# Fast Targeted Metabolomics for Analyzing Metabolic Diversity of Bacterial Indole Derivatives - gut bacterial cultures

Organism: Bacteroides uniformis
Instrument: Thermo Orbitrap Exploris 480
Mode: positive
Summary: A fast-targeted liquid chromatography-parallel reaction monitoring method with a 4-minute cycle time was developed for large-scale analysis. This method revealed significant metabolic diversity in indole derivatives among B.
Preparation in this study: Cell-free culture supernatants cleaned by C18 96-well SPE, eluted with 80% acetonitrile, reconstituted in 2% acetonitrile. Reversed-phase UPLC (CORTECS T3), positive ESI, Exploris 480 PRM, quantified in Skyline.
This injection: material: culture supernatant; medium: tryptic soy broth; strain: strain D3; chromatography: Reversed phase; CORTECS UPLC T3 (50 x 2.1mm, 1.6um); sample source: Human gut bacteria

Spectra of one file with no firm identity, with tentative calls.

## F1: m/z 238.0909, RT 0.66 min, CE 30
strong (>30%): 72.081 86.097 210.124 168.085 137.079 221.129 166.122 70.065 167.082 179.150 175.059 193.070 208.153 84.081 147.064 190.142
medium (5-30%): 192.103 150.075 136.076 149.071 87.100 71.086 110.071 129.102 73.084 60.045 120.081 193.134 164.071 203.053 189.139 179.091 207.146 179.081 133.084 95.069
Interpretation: Best ion formula, uncertain: C11H13N2O4+. What was isolated is the M+1 isotope of that ion.

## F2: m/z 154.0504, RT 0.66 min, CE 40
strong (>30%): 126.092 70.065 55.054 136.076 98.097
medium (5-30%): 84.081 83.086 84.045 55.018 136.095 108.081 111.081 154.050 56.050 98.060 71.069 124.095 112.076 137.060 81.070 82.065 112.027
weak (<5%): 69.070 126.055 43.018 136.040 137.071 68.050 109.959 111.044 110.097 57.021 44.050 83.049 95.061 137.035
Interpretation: Best ion formula, uncertain: C7H8NO3+. This scan alone may not settle the call.

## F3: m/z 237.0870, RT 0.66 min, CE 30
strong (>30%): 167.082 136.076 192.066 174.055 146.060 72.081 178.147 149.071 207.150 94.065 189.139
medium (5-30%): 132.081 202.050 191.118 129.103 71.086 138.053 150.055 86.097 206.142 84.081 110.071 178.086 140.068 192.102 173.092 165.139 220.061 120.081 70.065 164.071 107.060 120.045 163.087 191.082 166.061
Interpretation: [M+H]+ of C11H12N2O4, probably Formylkynurenine, NC(CC(=O)c1ccccc1NC=O)C(=O)O.
Peak assignments: 70.065 C4H8N+ (C7H5NO4 lost) | 84.081 C5H10N+ (C6H3NO4 lost) | 94.065 C6H8N+ (C5H5NO4 lost) | 107.060 C6H7N2+ (C5H6O4 lost) | 120.045 C7H6NO+ (piece *c1ccccc1NC=O) | 120.081 C8H10N+ (C3H3NO4 lost) | 132.081 C9H10N+ (C2H3NO4 lost) | 136.076 C8H10NO+ (C3H3NO3 lost) | 146.060 C9H8NO+ (C2H5NO3 lost) | 149.071 C8H9N2O+ (C3H4O3 lost) | 150.055 C8H8NO2+ (piece *C(=O)c1ccccc1NC=O) | 163.087 C9H11N2O+ (C2H2O3 lost) | 164.071 C9H10NO2+ (piece *CC(=O)c1ccccc1NC=O) | 167.082 C8H11N2O2+ (C3H2O2 lost) | 174.055 C10H8NO2+ (CH5NO2 lost) | 178.086 C10H12NO2+ (CHNO2 lost) | 191.082 C10H11N2O2+ (CH2O2 lost) | 192.066 C10H10NO3+ (CH3NO lost) | 202.050 C11H8NO3+ (H2O + NH3 lost) | 220.061 C11H10NO4+ (NH3 lost)
Ranked candidates for C11H12N2O4 [M+H]+: Formylkynurenine, NC(CC(=O)c1ccccc1NC=O)C(=O)O, p=0.76 | 4-(2-aminophenyl)-2-formamido-4-oxobutanoic acid, Nc1ccccc1C(=O)CC(NC=O)C(=O)O, p=0.12 | none of these, p=0.12
